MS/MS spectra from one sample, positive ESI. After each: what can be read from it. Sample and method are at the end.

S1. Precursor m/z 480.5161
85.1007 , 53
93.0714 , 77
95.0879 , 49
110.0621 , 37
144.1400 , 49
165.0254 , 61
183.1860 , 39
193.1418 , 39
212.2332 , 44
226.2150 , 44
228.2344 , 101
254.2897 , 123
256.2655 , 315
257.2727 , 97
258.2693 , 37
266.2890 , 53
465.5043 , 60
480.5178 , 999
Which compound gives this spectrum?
Likely formula C32H65NO ([M+H]+, ion C32H66NO+). Estimated probability 0.77. tR 8.3 min.
Chance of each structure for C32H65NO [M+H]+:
N-hexadecylhexadecanamide, CCCCCCCCCCCCCCCCNC(=O)CCCCCCCCCCCCCCC, p=0.44
N-octadecyltetradecanamide, CCCCCCCCCCCCCCCCCCNC(=O)CCCCCCCCCCCCC, p=0.20
something else, p=0.36
Fragment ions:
m/z 480.5178 precursor
m/z 256.2655 C16H34NO+
m/z 228.2344 C14H30NO+
m/z 226.2150 C14H28NO+
m/z 144.1400 C8H18NO+
m/z 93.0714 C7H9+
m/z 85.1007 C6H13+

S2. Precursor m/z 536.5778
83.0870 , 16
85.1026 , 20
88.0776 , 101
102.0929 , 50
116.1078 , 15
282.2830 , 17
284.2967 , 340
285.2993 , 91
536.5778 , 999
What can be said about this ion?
[M+H]+ of C36H73NO; a weak lead is N-octadecyloctadecanamide, CCCCCCCCCCCCCCCCCCNC(=O)CCCCCCCCCCCCCCCCC or something close to it. Likely class: Fatty Acyls. Estimated probability 0.51. tR 8.1 min.
Chance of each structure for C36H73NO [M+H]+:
N-octadecyloctadecanamide, CCCCCCCCCCCCCCCCCCNC(=O)CCCCCCCCCCCCCCCCC, p=0.51
CCCCCCCCCCCCCCCCCCNC(=O)CCCCCCCCCCCCCCC(C)C (in silico), p=0.03
something else, p=0.46
Fragment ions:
m/z 284.2967 C18H38NO+
m/z 116.1078 C6H14NO+
m/z 102.0929 C5H12NO+
m/z 85.1026 C6H13+
m/z 83.0870 C6H11+

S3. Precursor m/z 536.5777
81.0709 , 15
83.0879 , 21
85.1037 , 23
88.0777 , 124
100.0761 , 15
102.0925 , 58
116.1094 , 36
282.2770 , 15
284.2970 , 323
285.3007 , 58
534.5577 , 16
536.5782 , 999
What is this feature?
[M+H]+ of C36H73NO; a weak lead is N-octadecyloctadecanamide, CCCCCCCCCCCCCCCCCCNC(=O)CCCCCCCCCCCCCCCCC or something close to it. Likely class: Fatty Acyls. Estimated probability 0.52. tR 8.1 min.
Chance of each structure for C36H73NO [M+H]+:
N-octadecyloctadecanamide, CCCCCCCCCCCCCCCCCCNC(=O)CCCCCCCCCCCCCCCCC, p=0.52
CCCCCCCCCCCCCCCCCCNC(=O)CCCCCCCCCCCCCCC(C)C (in silico), p=0.03
something else, p=0.45
Fragment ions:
m/z 536.5782 precursor
m/z 284.2970 C18H38NO+
m/z 282.2770 C18H36NO+
m/z 102.0925 C5H12NO+
m/z 100.0761 C5H10NO+
m/z 81.0709 C6H9+

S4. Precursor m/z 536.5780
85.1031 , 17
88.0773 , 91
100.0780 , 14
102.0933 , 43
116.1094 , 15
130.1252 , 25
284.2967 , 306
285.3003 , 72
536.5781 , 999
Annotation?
[M+H]+ of C36H73NO; a weak lead is N-octadecyloctadecanamide, CCCCCCCCCCCCCCCCCCNC(=O)CCCCCCCCCCCCCCCCC or something close to it. Likely class: Fatty Acyls. Estimated probability 0.52. tR 8.0 min.
Chance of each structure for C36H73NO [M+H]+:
N-octadecyloctadecanamide, CCCCCCCCCCCCCCCCCCNC(=O)CCCCCCCCCCCCCCCCC, p=0.52
CCCCCCCCCCCCCCCCCCNC(=O)CCCCCCCCCCCCCCC(C)C (in silico), p=0.03
something else, p=0.45
Fragment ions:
m/z 536.5781 precursor
m/z 284.2967 C18H38NO+
m/z 88.0773 C4H10NO+

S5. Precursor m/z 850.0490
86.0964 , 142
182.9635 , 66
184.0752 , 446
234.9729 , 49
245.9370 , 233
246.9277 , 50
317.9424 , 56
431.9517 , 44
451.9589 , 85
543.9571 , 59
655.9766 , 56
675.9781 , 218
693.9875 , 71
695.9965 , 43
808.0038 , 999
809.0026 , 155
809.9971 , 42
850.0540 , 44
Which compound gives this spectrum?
Mass differences fit C3H6 to 808.0038. Low-mass fragments fit 86.0964 C5H12N+. tR 8.0 min.

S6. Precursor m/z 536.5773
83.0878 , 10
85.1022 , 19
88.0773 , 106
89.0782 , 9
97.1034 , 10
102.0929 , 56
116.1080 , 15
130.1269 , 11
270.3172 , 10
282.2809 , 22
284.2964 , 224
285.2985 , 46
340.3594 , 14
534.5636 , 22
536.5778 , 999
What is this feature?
[M+H]+ of C36H73NO; a weak lead is N-octadecyloctadecanamide, CCCCCCCCCCCCCCCCCCNC(=O)CCCCCCCCCCCCCCCCC or something close to it. Likely class: Fatty Acyls. Estimated probability 0.51. tR 8.2 min.
Chance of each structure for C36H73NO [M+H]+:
N-octadecyloctadecanamide, CCCCCCCCCCCCCCCCCCNC(=O)CCCCCCCCCCCCCCCCC, p=0.51
CCCCCCCCCCCCCCCCCCNC(=O)CCCCCCCCCCCCCCC(C)C (in silico), p=0.03
something else, p=0.46
Fragment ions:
m/z 536.5778 precursor
m/z 340.3594 C22H46NO+
m/z 284.2964 C18H38NO+
m/z 282.2809 C18H36NO+
m/z 270.3172 C18H40N+
m/z 116.1080 C6H14NO+
m/z 102.0929 C5H12NO+
m/z 88.0773 C4H10NO+
m/z 85.1022 C6H13+

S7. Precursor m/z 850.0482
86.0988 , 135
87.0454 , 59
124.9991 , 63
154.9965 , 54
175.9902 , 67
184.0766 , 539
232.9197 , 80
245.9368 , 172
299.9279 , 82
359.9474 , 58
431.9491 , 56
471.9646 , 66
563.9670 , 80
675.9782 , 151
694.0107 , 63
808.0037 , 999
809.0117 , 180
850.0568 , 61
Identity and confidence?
Mass differences fit C3H6 to 808.0037. Low-mass fragments fit 87.0454 C4H7O2+. tR 8.0 min.

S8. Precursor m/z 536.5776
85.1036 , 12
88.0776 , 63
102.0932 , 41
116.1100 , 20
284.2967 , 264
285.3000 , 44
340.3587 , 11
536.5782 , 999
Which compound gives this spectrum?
Ion formula probably C36H74NO+. A better scan would help confirm this. Estimated probability 0.81. tR 8.0 min.
Chance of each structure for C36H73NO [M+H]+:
N-octadecyloctadecan-1-imine oxide, CCCCCCCCCCCCCCCCCC=[N+]([O-])CCCCCCCCCCCCCCCCCC, p=0.10
N-octadecyloctadecanamide, CCCCCCCCCCCCCCCCCCNC(=O)CCCCCCCCCCCCCCCCC, p=0.07
16-methyl-N-(16-methylheptadecyl)heptadecanamide, CC(C)CCCCCCCCCCCCCCCNC(=O)CCCCCCCCCCCCCCC(C)C, p=0.03
something else, p=0.80
Fragment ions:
m/z 536.5782 precursor
m/z 340.3587 C22H46NO+
m/z 284.2967 C18H38NO+

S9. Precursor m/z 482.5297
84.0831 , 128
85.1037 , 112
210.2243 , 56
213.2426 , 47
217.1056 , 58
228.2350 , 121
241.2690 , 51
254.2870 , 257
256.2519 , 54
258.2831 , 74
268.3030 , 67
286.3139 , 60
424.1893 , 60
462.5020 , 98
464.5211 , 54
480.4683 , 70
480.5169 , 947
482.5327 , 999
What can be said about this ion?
Composition C32H68NO+; not identified further. A better scan would help confirm this. tR 8.2 min.

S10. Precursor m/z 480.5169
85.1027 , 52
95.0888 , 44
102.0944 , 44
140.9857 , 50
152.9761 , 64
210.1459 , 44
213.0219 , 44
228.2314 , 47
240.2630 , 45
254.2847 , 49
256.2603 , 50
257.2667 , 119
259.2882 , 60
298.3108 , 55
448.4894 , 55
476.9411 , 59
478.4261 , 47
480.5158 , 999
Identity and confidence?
Ion formula probably C32H66NO+. A better scan would help confirm this. tR 8.1 min.

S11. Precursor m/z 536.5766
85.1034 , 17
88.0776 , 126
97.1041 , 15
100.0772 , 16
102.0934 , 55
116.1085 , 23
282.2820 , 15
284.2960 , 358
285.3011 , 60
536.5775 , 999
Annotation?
[M+H]+ of C36H73NO; a weak lead is N-octadecyloctadecanamide, CCCCCCCCCCCCCCCCCCNC(=O)CCCCCCCCCCCCCCCCC or something close to it. Likely class: Fatty Acyls. Estimated probability 0.52. tR 8.1 min.
Chance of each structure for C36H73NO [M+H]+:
N-octadecyloctadecanamide, CCCCCCCCCCCCCCCCCCNC(=O)CCCCCCCCCCCCCCCCC, p=0.52
CCCCCCCCCCCCCCCCCCNC(=O)CCCCCCCCCCCCCCC(C)C (in silico), p=0.03
something else, p=0.45
Fragment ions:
m/z 536.5775 precursor
m/z 284.2960 C18H38NO+
m/z 282.2820 C18H36NO+
m/z 116.1085 C6H14NO+
m/z 100.0772 C5H10NO+

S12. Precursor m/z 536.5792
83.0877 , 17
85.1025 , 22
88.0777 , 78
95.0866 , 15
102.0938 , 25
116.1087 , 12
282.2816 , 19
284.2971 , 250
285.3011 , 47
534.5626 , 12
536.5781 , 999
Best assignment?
[M+H]+ of C36H73NO; a weak lead is N-octadecyloctadecanamide, CCCCCCCCCCCCCCCCCCNC(=O)CCCCCCCCCCCCCCCCC or something close to it. Likely class: Fatty Acyls. Estimated probability 0.52. tR 8.2 min.
Chance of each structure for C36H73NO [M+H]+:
N-octadecyloctadecanamide, CCCCCCCCCCCCCCCCCCNC(=O)CCCCCCCCCCCCCCCCC, p=0.52
CCCCCCCCCCCCCCCCCCNC(=O)CCCCCCCCCCCCCCC(C)C (in silico), p=0.03
something else, p=0.45
Fragment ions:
m/z 536.5781 precursor
m/z 284.2971 C18H38NO+
m/z 282.2816 C18H36NO+
m/z 116.1087 C6H14NO+
m/z 95.0866 C7H11+
m/z 85.1025 C6H13+

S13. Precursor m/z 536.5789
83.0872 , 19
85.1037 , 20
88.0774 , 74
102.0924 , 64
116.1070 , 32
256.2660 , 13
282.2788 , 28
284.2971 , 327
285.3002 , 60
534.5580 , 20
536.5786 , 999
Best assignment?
[M+H]+ of C36H73NO; a weak lead is N-octadecyloctadecanamide, CCCCCCCCCCCCCCCCCCNC(=O)CCCCCCCCCCCCCCCCC or something close to it. Likely class: Fatty Acyls. Estimated probability 0.51. tR 8.2 min.
Chance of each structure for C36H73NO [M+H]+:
N-octadecyloctadecanamide, CCCCCCCCCCCCCCCCCCNC(=O)CCCCCCCCCCCCCCCCC, p=0.51
CCCCCCCCCCCCCCCCCCNC(=O)CCCCCCCCCCCCCCC(C)C (in silico), p=0.03
something else, p=0.46
Fragment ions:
m/z 536.5786 precursor
m/z 284.2971 C18H38NO+
m/z 282.2788 C18H36NO+
m/z 256.2660 C16H34NO+
m/z 116.1070 C6H14NO+
m/z 102.0924 C5H12NO+
m/z 88.0774 C4H10NO+
m/z 83.0872 C6H11+

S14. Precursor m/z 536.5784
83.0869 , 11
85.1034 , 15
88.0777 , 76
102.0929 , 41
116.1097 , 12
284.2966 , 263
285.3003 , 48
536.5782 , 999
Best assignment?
[M+H]+ of C36H73NO; a weak lead is N-octadecyloctadecanamide, CCCCCCCCCCCCCCCCCCNC(=O)CCCCCCCCCCCCCCCCC or something close to it. Likely class: Fatty Acyls. Estimated probability 0.52. tR 8.0 min.
Chance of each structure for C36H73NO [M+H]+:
N-octadecyloctadecanamide, CCCCCCCCCCCCCCCCCCNC(=O)CCCCCCCCCCCCCCCCC, p=0.52
CCCCCCCCCCCCCCCCCCNC(=O)CCCCCCCCCCCCCCC(C)C (in silico), p=0.03
something else, p=0.45
Fragment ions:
m/z 536.5782 precursor
m/z 284.2966 C18H38NO+
m/z 102.0929 C5H12NO+
m/z 83.0869 C6H11+

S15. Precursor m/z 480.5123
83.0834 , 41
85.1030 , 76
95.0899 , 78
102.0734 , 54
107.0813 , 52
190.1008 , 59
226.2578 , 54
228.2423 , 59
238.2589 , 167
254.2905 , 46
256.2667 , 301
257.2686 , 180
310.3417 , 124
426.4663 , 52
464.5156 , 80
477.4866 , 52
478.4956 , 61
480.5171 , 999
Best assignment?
Ion formula probably C32H66NO+. tR 8.2 min.

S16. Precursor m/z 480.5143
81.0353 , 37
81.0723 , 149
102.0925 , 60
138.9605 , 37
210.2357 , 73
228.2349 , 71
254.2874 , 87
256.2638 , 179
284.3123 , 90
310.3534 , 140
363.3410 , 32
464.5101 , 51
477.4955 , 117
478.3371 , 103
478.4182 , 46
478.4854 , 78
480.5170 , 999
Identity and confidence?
Ion formula probably C32H66NO+. A better scan would help confirm this. tR 8.0 min.

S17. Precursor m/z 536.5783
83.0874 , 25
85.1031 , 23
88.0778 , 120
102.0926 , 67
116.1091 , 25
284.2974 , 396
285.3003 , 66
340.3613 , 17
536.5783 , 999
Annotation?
[M+H]+ of C36H73NO; a weak lead is N-octadecyloctadecanamide, CCCCCCCCCCCCCCCCCCNC(=O)CCCCCCCCCCCCCCCCC or something close to it. Likely class: Fatty Acyls. Estimated probability 0.52. tR 8.0 min.
Chance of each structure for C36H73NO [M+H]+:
N-octadecyloctadecanamide, CCCCCCCCCCCCCCCCCCNC(=O)CCCCCCCCCCCCCCCCC, p=0.52
CCCCCCCCCCCCCCCCCCNC(=O)CCCCCCCCCCCCCCC(C)C (in silico), p=0.03
something else, p=0.45
Fragment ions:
m/z 536.5783 precursor
m/z 340.3613 C22H46NO+
m/z 284.2974 C18H38NO+
m/z 102.0926 C5H12NO+

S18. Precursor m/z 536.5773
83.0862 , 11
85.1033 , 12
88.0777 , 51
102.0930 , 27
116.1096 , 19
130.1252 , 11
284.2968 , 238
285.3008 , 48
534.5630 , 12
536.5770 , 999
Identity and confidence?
[M+H]+ of C36H73NO; a weak lead is N-octadecyloctadecanamide, CCCCCCCCCCCCCCCCCCNC(=O)CCCCCCCCCCCCCCCCC or something close to it. Likely class: Fatty Acyls. Estimated probability 0.52. tR 8.2 min.
Chance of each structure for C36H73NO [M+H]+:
N-octadecyloctadecanamide, CCCCCCCCCCCCCCCCCCNC(=O)CCCCCCCCCCCCCCCCC, p=0.52
CCCCCCCCCCCCCCCCCCNC(=O)CCCCCCCCCCCCCCC(C)C (in silico), p=0.03
something else, p=0.45
Fragment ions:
m/z 536.5770 precursor
m/z 284.2968 C18H38NO+
m/z 102.0930 C5H12NO+
m/z 83.0862 C6H11+

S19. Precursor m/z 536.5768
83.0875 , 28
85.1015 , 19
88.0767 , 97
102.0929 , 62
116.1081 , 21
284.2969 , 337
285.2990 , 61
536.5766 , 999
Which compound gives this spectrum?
[M+H]+ of C36H73NO; a weak lead is N-octadecyloctadecanamide, CCCCCCCCCCCCCCCCCCNC(=O)CCCCCCCCCCCCCCCCC or something close to it. Likely class: Fatty Acyls. Estimated probability 0.52. tR 8.1 min.
Chance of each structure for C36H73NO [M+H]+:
N-octadecyloctadecanamide, CCCCCCCCCCCCCCCCCCNC(=O)CCCCCCCCCCCCCCCCC, p=0.52
CCCCCCCCCCCCCCCCCCNC(=O)CCCCCCCCCCCCCCC(C)C (in silico), p=0.03
something else, p=0.45
Fragment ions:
m/z 536.5766 precursor
m/z 284.2969 C18H38NO+
m/z 116.1081 C6H14NO+
m/z 102.0929 C5H12NO+
m/z 88.0767 C4H10NO+
m/z 85.1015 C6H13+

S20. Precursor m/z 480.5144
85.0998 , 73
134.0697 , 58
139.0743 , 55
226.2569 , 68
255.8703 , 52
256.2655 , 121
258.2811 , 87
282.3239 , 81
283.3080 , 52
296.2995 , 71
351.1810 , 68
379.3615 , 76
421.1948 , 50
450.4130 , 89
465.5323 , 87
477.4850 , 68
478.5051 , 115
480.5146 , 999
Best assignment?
Ion formula probably C32H66NO+. tR 8.2 min.

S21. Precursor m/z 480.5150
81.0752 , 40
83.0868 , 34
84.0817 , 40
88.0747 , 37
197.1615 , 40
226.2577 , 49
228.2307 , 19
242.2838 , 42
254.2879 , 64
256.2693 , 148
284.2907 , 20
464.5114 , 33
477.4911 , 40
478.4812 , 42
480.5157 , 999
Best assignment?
Ion formula probably C32H66NO+. tR 8.1 min.

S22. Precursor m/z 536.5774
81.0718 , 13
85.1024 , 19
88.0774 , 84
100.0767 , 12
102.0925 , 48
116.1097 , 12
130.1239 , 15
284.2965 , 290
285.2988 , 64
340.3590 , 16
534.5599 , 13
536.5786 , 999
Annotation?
[M+H]+ of C36H73NO; a weak lead is N-octadecyloctadecanamide, CCCCCCCCCCCCCCCCCCNC(=O)CCCCCCCCCCCCCCCCC or something close to it. Likely class: Fatty Acyls. Estimated probability 0.52. tR 8.1 min.
Chance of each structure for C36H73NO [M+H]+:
N-octadecyloctadecanamide, CCCCCCCCCCCCCCCCCCNC(=O)CCCCCCCCCCCCCCCCC, p=0.52
CCCCCCCCCCCCCCCCCCNC(=O)CCCCCCCCCCCCCCC(C)C (in silico), p=0.03
something else, p=0.45
Fragment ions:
m/z 536.5786 precursor
m/z 340.3590 C22H46NO+
m/z 284.2965 C18H38NO+
m/z 130.1239 C7H16NO+
m/z 102.0925 C5H12NO+
m/z 100.0767 C5H10NO+
m/z 88.0774 C4H10NO+
m/z 85.1024 C6H13+

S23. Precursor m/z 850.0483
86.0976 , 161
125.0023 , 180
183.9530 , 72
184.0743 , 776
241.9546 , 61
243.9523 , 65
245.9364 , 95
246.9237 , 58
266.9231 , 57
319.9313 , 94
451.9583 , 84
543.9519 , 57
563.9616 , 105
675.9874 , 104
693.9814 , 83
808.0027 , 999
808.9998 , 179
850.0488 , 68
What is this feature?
Mass differences fit C3H6 to 808.0027. Low-mass fragments fit 86.0976 C5H12N+. tR 7.9 min.

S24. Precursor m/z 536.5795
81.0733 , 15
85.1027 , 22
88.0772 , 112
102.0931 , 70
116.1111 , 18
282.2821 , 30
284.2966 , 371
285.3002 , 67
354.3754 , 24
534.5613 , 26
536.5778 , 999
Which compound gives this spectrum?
[M+H]+ of C36H73NO; a weak lead is N-octadecyloctadecanamide, CCCCCCCCCCCCCCCCCCNC(=O)CCCCCCCCCCCCCCCCC or something close to it. Likely class: Fatty Acyls. Estimated probability 0.51. tR 8.2 min.
Chance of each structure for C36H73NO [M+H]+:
N-octadecyloctadecanamide, CCCCCCCCCCCCCCCCCCNC(=O)CCCCCCCCCCCCCCCCC, p=0.51
CCCCCCCCCCCCCCCCCCNC(=O)CCCCCCCCCCCCCCC(C)C (in silico), p=0.03
something else, p=0.46
Fragment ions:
m/z 536.5778 precursor
m/z 354.3754 C23H48NO+
m/z 284.2966 C18H38NO+
m/z 282.2821 C18H36NO+
m/z 102.0931 C5H12NO+
m/z 88.0772 C4H10NO+
m/z 85.1027 C6H13+

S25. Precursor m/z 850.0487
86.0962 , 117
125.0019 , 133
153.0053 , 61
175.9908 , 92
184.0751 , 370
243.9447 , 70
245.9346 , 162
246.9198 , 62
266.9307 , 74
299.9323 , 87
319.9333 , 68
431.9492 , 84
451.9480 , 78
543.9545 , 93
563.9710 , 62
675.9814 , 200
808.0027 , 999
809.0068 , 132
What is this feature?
Mass differences fit C3H6 to 808.0027. Low-mass fragments fit 86.0962 C5H12N+. tR 8.1 min.

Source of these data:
Organism or sample type: Mus musculus
MS platform: maXis
Health: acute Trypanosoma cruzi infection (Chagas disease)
Material: heart tissue
Title: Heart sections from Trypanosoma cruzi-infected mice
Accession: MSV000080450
